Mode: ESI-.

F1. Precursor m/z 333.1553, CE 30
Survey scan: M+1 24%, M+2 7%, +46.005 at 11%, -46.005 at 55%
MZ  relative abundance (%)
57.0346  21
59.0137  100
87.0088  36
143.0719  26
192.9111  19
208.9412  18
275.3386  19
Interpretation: Composition C15H25O8-; not identified further. A better scan would help confirm this. Elutes at 535 s.
Peaks: 57.0346 = C3H5O-; 59.0137 = C2H3O2-; 87.0088 = C3H3O3-; 143.0719 = C7H11O3-

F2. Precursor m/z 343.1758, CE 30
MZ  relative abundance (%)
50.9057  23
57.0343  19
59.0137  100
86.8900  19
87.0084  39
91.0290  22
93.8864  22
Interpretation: Best ion formula, uncertain: C17H27O7-. The spectrum may be mixed. Elutes at 535 s.
Peaks: 57.0343 = C3H5O-; 59.0137 = C2H3O2-; 87.0084 = C3H3O3-

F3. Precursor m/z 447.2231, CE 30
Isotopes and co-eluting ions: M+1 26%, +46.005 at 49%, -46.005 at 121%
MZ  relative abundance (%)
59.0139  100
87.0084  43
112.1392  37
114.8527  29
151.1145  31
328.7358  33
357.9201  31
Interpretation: Best ion formula, uncertain: C21H35O10-. Much of the strong signal is not assigned to this ion. Elutes at 535 s.

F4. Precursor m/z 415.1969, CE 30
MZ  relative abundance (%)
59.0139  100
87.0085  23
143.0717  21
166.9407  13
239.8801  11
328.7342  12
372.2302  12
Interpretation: Best ion formula, uncertain: C20H31O9-. The spectrum may be mixed. Elutes at 535 s.
Peaks: 59.0139 = C2H3O2-; 87.0085 = C3H3O3-; 143.0717 = C7H11O3-

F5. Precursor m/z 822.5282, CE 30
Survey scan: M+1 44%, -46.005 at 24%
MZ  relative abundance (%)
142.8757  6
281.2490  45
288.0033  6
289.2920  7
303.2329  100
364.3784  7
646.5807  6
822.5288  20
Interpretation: Best ion formula, uncertain: C45H77NO10P-. Elutes at 535 s.
Peaks: 281.2490 = C18H33O2-; 303.2329 = C20H31O2-; 822.5288 = C45H77NO10P- precursor

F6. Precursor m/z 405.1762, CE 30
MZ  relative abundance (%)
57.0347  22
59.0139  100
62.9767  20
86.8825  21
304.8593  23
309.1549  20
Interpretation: Best ion formula, uncertain: C18H29O10-. The spectrum may be mixed. Elutes at 535 s.
Peaks: 57.0347 = C3H5O-; 59.0139 = C2H3O2-; 309.1549 = C13H25O8- loss of C5H4O2

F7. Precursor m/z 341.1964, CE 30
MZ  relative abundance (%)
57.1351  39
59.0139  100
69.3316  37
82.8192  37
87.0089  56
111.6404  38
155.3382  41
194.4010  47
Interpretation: Composition C18H29O6-; not identified further. The spectrum may be mixed. Elutes at 535 s.

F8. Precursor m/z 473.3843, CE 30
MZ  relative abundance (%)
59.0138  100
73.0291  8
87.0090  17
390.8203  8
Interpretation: Best ion formula, uncertain: C27H53O6-. A better scan would help confirm this. The spectrum may be mixed. Elutes at 535 s.
Peaks: 59.0138 = C2H3O2-; 73.0291 = C3H5O2-; 87.0090 = C3H3O3-

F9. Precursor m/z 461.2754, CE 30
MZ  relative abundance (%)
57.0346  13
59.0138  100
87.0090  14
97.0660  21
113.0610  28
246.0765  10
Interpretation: Best ion formula, uncertain: C23H41O9-. Another ion of the same compound would help confirm this. The spectrum may be mixed. Elutes at 535 s.
Peaks: 57.0346 = C3H5O-; 59.0138 = C2H3O2-; 87.0090 = C3H3O3-; 97.0660 = C6H9O-; 113.0610 = C6H9O2-

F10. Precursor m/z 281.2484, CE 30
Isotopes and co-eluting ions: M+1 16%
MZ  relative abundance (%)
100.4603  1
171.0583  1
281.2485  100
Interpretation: Best ion formula, uncertain: C18H33O2-. A better scan would help confirm this. Elutes at 536 s.

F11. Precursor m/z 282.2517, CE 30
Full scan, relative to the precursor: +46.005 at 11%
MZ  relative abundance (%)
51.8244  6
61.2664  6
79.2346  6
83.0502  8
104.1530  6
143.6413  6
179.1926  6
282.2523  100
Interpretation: Best ion formula, uncertain: C18H33O2-. What was isolated is the M+1 isotope of that ion. Elutes at 536 s.

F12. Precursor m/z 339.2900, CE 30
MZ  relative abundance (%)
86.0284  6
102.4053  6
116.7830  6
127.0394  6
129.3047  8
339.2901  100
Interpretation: Best ion formula, uncertain: C21H39O3-. A better scan would help confirm this. The spectrum may be mixed. Elutes at 536 s.

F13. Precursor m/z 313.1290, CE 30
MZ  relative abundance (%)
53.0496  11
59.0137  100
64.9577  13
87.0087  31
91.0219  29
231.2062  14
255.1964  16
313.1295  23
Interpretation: Best ion formula, uncertain: C15H21O7-. A better scan would help confirm this. The spectrum may be mixed. Elutes at 536 s.
Peaks: 59.0137 = C2H3O2-; 87.0087 = C3H3O3-; 313.1295 = C15H21O7- precursor

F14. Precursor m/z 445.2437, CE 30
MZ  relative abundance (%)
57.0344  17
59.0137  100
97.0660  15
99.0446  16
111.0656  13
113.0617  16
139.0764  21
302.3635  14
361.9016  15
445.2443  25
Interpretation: Best ion formula, uncertain: C22H37O9-. A better scan would help confirm this. The spectrum may be mixed. Elutes at 536 s.
Peaks: 57.0344 = C3H5O-; 59.0137 = C2H3O2-; 97.0660 = C6H9O-; 99.0446 = C5H7O2-; 113.0617 = C6H9O2-; 139.0764 = C8H11O2-; 445.2443 = C22H37O9- precursor

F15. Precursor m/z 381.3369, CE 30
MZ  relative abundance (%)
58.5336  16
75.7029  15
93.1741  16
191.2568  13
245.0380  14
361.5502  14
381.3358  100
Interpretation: Best ion formula, uncertain: C24H45O3-. A better scan would help confirm this. The spectrum may be mixed. Elutes at 537 s.

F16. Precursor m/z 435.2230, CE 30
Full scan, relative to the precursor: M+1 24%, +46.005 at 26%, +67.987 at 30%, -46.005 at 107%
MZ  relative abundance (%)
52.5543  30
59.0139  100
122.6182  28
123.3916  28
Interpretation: Best ion formula, uncertain: C20H35O10-. A better scan would help confirm this. Elutes at 537 s.
Peaks: 59.0139 = C2H3O2-

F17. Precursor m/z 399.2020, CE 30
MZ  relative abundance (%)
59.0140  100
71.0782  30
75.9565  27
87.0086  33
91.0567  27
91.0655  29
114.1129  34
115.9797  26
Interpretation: Best ion formula, uncertain: C20H31O8-. A better scan would help confirm this. The spectrum may be mixed. Elutes at 537 s.

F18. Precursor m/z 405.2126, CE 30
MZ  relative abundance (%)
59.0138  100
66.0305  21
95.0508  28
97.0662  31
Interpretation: Best ion formula, uncertain: C19H33O9-. The spectrum may be mixed. Elutes at 537 s.
Peaks: 59.0138 = C2H3O2-; 95.0508 = C6H7O-; 97.0662 = C6H9O-

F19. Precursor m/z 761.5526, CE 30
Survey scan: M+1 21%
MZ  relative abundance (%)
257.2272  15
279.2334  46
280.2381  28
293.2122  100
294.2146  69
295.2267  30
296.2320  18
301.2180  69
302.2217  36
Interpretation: Tentatively the lipid PE 36:1;O (C41H80NO9P, [M-H]-). What was isolated is the M+1 isotope of that ion. Elutes at 537 s.

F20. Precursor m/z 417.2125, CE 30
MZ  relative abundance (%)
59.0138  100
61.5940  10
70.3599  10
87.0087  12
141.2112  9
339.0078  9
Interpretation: Best ion formula, uncertain: C20H33O9-. The spectrum may be mixed. Elutes at 538 s.
Peaks: 59.0138 = C2H3O2-; 87.0087 = C3H3O3-

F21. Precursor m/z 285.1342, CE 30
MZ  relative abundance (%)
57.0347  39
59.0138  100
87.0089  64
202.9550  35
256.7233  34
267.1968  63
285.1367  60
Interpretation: Best ion formula, uncertain: C14H21O6-. The spectrum may be mixed. Elutes at 538 s.
Peaks: 57.0347 = C3H5O-; 59.0138 = C2H3O2-; 87.0089 = C3H3O3-; 285.1367 = C14H21O6- precursor

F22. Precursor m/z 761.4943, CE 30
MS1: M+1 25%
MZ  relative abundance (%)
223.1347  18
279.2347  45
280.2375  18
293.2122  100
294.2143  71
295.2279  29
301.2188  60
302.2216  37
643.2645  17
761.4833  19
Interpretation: Composition C43H71NO8P-; not identified further. What was isolated is the M+1 isotope of that ion. Elutes at 538 s.

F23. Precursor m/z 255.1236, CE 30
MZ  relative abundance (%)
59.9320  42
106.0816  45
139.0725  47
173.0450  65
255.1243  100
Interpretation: Composition C13H19O5-; not identified further. The spectrum may be mixed. Elutes at 538 s.

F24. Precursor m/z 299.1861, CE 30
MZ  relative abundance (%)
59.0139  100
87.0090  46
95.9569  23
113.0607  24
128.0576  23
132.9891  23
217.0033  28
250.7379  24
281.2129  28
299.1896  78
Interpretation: Candidate ion formulas, none certain: C16H27O5- 0.47. The spectrum may be mixed. Elutes at 538 s.

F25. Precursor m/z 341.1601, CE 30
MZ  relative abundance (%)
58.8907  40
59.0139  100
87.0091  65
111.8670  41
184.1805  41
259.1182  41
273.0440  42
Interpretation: Best ion formula, uncertain: C17H25O7-. The spectrum may be mixed. Elutes at 538 s.
Peaks: 59.0139 = C2H3O2-; 87.0091 = C3H3O3-; 259.1182 = C12H19O6- loss of C5H6O

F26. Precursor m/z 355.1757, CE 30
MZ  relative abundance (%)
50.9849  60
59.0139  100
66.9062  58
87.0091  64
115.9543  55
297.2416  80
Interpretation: Best ion formula, uncertain: C18H27O7-. A better scan would help confirm this. The spectrum may be mixed. Elutes at 538 s.

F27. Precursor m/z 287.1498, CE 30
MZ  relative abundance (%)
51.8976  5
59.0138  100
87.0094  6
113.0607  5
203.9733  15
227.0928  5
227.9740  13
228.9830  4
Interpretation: Best ion formula, uncertain: C14H23O6-. The spectrum may be mixed. Elutes at 538 s.
Peaks: 59.0138 = C2H3O2-; 87.0094 = C3H3O3-; 113.0607 = C6H9O2-; 227.0928 = C11H15O5- loss of C3H8O

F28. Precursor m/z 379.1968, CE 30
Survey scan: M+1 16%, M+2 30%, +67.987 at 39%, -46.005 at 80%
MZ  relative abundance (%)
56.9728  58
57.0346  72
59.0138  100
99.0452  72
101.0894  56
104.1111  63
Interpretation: Best ion formula, uncertain: C17H31O9-. Elutes at 538 s.
Peaks: 57.0346 = C3H5O-; 59.0138 = C2H3O2-; 99.0452 = C5H7O2-

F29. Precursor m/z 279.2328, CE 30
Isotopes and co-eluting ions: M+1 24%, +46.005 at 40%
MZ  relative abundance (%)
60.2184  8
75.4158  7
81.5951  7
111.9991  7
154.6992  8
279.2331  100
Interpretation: Composition C18H31O2-; not identified further. A better scan would help confirm this. Elutes at 539 s.

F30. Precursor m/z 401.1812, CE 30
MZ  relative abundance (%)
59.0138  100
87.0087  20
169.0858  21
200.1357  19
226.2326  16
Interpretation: Best ion formula, uncertain: C19H29O9-. The spectrum may be mixed. Elutes at 539 s.
Peaks: 59.0138 = C2H3O2-; 87.0087 = C3H3O3-

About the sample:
Sample origin: Caenorhabditis elegans
Mass spectrometer: Thermo Orbitrap ID-X Tribrid
Method: negative mode lipidomics, C18
Material: whole worms (day 1 adults)
Genotype: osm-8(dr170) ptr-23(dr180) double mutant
Medium: NGM plates with OP50, 51 mM NaCl
Time: day 1 adult
Run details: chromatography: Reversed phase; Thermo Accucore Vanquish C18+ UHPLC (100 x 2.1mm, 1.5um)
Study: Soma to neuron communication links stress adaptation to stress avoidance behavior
